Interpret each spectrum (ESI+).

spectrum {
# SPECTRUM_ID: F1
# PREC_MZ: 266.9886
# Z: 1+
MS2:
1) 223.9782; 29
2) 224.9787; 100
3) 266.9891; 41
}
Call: Likely inorganic or metal-containing ion. tR 3818 s.

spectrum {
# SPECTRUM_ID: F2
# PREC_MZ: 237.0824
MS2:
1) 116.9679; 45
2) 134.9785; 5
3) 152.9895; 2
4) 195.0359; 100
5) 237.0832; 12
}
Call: Reads as calcium adduct ion (CaC8H21O3S+). tR 3721 s.

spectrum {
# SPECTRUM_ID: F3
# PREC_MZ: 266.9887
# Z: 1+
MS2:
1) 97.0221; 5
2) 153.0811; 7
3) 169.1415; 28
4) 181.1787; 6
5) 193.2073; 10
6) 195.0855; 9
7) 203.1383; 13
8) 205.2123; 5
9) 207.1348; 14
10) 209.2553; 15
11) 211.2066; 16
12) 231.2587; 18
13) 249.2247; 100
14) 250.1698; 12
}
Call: Likely inorganic or metal-containing ion. A better scan would help confirm this. tR 3684 s.

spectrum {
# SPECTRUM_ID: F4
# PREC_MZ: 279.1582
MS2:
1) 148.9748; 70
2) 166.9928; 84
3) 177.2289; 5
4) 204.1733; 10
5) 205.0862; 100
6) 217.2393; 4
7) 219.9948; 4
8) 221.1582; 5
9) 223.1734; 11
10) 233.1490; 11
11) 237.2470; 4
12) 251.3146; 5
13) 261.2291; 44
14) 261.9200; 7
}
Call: Best ion formula, uncertain: C16H23O4+. Some main peaks are unassigned, so the spectrum may be mixed. tR 3823 s.

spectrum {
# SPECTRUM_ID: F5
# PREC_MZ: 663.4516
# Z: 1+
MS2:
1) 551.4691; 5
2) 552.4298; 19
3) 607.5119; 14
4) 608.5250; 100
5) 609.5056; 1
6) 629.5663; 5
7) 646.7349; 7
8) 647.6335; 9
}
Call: Ion formula C42H64O4P+; adduct and structure open. A better scan would help confirm this. Some main peaks are unassigned, so the spectrum may be mixed. tR 3718 s.

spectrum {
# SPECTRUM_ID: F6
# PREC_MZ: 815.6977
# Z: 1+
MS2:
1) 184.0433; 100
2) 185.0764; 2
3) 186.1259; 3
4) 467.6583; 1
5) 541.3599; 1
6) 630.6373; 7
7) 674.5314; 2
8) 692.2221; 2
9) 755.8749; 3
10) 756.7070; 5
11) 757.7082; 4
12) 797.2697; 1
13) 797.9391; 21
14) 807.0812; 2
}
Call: Best ion formula, uncertain: C47H96N2O6P+. tR 3634 s.

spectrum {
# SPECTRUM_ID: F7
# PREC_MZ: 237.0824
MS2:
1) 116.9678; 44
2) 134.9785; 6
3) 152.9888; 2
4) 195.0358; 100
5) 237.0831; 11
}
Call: Reads as calcium adduct ion (CaC8H21O3S+). tR 3782 s.

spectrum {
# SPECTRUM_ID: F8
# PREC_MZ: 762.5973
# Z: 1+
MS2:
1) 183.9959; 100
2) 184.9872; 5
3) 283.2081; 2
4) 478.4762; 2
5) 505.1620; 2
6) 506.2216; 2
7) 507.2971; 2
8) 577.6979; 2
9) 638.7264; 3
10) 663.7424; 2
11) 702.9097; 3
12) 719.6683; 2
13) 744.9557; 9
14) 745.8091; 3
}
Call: Likely formula C42H85NO8P ([M]+, ion C42H85NO8P+). tR 3821 s.

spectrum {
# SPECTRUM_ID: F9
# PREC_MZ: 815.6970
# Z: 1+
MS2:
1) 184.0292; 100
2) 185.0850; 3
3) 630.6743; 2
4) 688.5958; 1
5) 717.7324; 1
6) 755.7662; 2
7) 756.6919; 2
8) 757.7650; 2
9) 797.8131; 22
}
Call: Best ion formula, uncertain: C47H96N2O6P+. tR 3694 s.

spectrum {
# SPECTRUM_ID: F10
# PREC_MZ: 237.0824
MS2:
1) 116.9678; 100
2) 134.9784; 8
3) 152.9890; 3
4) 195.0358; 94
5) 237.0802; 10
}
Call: Reads as calcium adduct ion (CaC8H21O3S+). tR 3855 s.

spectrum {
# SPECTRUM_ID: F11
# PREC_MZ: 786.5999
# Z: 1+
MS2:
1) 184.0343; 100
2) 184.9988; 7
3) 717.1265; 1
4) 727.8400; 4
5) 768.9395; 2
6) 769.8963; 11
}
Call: Best ion formula, uncertain: C44H85NO8P+. tR 3670 s.

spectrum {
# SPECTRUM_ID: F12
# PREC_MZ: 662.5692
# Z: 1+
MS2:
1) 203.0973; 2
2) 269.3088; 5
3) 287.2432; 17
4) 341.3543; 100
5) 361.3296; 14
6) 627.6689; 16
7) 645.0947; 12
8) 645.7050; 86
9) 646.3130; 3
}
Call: Ion formula C41H76NO5+; adduct and structure open. A better scan would help confirm this. Some main peaks are unassigned, so the spectrum may be mixed. tR 3698 s.

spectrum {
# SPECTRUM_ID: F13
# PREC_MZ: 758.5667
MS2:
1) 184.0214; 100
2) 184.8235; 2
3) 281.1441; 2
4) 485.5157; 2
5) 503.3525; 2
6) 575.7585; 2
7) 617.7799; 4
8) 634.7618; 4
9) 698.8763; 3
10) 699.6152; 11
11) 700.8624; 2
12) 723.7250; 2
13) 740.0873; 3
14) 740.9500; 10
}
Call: Best ion formula, uncertain: C42H81NO8P+. tR 3650 s.

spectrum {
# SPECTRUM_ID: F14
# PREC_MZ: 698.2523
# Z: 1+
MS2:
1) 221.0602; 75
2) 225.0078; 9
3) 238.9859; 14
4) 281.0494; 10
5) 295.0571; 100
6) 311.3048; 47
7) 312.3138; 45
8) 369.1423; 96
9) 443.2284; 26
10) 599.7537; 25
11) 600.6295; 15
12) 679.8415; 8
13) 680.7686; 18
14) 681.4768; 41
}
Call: Likely siloxane background ion. A better scan would help confirm this. tR 3831 s.

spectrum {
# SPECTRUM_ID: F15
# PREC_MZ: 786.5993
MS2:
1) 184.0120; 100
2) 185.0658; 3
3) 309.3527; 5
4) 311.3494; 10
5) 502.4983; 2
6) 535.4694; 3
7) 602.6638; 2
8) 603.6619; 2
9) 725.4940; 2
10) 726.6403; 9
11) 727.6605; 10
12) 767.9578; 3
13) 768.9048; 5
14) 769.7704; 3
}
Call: Best ion formula, uncertain: C44H85NO8P+. Likely class: Glycerophospholipids. tR 3767 s.
Fragment ions: 309.3527 C22H45+

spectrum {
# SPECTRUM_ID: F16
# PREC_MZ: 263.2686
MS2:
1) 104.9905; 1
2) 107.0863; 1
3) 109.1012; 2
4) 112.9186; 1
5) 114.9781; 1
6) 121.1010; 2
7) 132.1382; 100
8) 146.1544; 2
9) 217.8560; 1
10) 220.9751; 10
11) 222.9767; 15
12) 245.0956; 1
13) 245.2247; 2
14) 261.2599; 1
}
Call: Best ion formula, uncertain: C14H35N2O2+. tR 3785 s.
Fragment ions: 132.1382 C7H18NO+

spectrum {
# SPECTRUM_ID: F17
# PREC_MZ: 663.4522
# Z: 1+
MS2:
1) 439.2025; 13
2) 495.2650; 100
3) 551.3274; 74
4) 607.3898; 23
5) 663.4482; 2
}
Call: Likely Tris(2,4-di-tert-butylphenyl)phosphate, CC(C)(C)c1ccc(OP(=O)(Oc2ccc(C(C)(C)C)cc2C(C)(C)C)Oc2ccc(C(C)(C)C)cc2C(C)(C)C)c(C(C)(C)C)c1 (C42H63O4P, [M+H]+). Likely class: Organic phosphoric acids and derivatives. tR 3764 s.
Chance of each structure for C42H63O4P [M+H]+: 80% Tris(2,4-di-tert-butylphenyl)phosphate, CC(C)(C)c1ccc(OP(=O)(Oc2ccc(C(C)(C)C)cc2C(C)(C)C)Oc2ccc(C(C)(C)C)cc2C(C)(C)C)c(C(C)(C)C)c1; 4% tris(3,5-ditert-butylphenyl) phosphate, CC(C)(C)c1cc(OP(=O)(Oc2cc(C(C)(C)C)cc(C(C)(C)C)c2)Oc2cc(C(C)(C)C)cc(C(C)(C)C)c2)cc(C(C)(C)C)c1; 16% something else
Fragment ions: 663.4482 C42H64O4P+ precursor; 607.3898 C38H56O4P+ (C4H8 lost); 551.3274 C34H48O4P+; 495.2650 C30H40O4P+; 439.2025 C26H32O4P+

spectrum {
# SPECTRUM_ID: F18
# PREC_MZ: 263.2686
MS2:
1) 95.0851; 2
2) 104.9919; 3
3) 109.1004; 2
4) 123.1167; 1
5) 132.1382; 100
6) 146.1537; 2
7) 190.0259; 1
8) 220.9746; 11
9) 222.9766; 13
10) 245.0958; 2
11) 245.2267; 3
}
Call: Best ion formula, uncertain: C14H35N2O2+. tR 3728 s.
Fragment ions: 132.1382 C7H18NO+

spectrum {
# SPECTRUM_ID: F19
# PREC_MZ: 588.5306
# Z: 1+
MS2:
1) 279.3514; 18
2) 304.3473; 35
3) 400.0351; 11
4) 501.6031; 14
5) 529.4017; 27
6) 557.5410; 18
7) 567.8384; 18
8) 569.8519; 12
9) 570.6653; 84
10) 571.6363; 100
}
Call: Likely inorganic or metal-containing ion. tR 3702 s.

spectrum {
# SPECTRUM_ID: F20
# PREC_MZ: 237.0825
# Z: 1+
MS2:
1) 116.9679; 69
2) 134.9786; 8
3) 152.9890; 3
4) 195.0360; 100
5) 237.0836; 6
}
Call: Reads as calcium adduct ion (CaC8H21O3S+). tR 3640 s.

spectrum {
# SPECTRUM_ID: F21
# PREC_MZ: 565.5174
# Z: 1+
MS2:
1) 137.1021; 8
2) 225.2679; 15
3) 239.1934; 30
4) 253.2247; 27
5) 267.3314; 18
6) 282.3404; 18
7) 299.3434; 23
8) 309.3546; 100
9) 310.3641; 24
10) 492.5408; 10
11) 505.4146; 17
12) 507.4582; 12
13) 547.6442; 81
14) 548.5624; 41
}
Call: Best ion formula, uncertain: C36H69O4+. A better scan would help confirm this. Some main peaks are unassigned, so the spectrum may be mixed. tR 3740 s.

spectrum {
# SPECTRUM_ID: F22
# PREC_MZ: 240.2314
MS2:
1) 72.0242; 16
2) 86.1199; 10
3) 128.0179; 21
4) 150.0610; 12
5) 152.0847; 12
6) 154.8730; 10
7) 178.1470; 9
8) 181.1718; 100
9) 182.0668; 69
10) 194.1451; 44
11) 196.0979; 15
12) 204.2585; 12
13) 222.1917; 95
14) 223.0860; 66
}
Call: Best ion formula, uncertain: C15H30NO+. Some main peaks are unassigned, so the spectrum may be mixed. tR 3841 s.

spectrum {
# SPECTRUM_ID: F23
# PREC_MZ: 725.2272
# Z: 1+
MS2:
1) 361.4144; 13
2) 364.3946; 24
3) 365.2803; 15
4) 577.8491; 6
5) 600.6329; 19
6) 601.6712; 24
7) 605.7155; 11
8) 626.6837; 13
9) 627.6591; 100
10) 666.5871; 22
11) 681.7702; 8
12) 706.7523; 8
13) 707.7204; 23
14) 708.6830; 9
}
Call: Best ion formula, uncertain: C33H41O18+. Some main peaks are unassigned, so the spectrum may be mixed. tR 3676 s.

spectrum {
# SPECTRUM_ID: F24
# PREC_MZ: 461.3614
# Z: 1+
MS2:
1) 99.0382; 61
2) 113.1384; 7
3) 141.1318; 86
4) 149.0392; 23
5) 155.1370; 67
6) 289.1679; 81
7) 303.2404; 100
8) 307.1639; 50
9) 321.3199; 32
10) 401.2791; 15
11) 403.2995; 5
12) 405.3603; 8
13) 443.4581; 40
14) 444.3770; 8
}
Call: Best ion formula, uncertain: C29H49O4+. A better scan would help confirm this. Some main peaks are unassigned, so the spectrum may be mixed. tR 3788 s.

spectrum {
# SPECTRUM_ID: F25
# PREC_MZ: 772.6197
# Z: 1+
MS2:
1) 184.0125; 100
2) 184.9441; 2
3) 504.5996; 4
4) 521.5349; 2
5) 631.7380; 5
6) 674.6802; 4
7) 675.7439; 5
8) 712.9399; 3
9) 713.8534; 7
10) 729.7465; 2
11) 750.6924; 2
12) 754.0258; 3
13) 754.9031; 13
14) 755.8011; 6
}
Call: A weak lead: PC 36:0, C44H88NO8P, [M+H-H2O]+. tR 3743 s.

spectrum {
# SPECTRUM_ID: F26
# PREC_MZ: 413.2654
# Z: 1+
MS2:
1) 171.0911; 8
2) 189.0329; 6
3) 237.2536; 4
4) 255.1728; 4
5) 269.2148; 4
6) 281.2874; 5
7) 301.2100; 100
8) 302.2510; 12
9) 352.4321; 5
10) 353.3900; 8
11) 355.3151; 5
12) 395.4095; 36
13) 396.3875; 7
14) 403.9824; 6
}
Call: Best ion formula, uncertain: C24H38NaO4+. Some main peaks are unassigned, so the spectrum may be mixed. tR 3776 s.

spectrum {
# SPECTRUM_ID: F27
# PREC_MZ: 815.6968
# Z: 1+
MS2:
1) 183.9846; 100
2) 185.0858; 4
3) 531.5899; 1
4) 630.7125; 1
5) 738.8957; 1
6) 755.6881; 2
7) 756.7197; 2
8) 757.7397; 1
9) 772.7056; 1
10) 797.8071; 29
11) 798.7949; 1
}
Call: Best ion formula, uncertain: C47H96N2O6P+. Some main peaks are unassigned, so the spectrum may be mixed. tR 3761 s.

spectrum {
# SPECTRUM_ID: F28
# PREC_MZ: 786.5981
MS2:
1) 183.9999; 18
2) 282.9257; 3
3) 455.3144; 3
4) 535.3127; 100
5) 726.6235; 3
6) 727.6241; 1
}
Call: Best ion formula, uncertain: C44H85NO8P+. Some main peaks are unassigned, so the spectrum may be mixed. tR 3703 s.

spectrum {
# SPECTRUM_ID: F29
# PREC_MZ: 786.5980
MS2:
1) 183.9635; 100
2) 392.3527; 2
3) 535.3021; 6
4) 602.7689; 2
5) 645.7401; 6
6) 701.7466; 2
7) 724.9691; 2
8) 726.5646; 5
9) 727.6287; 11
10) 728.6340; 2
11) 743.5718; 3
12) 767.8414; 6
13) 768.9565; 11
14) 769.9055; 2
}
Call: Best ion formula, uncertain: C44H85NO8P+. Likely class: Glycerophospholipids. tR 3837 s.
Fragment ions: 183.9635 C2H3NO7P+

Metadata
Species: Papio anubis
MS platform: LTQ Orbitrap Velos (Thermo Scientific)
Study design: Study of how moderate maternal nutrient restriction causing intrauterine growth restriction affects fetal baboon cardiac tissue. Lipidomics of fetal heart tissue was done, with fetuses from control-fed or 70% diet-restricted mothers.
Material: fetal cardiac tissue
Data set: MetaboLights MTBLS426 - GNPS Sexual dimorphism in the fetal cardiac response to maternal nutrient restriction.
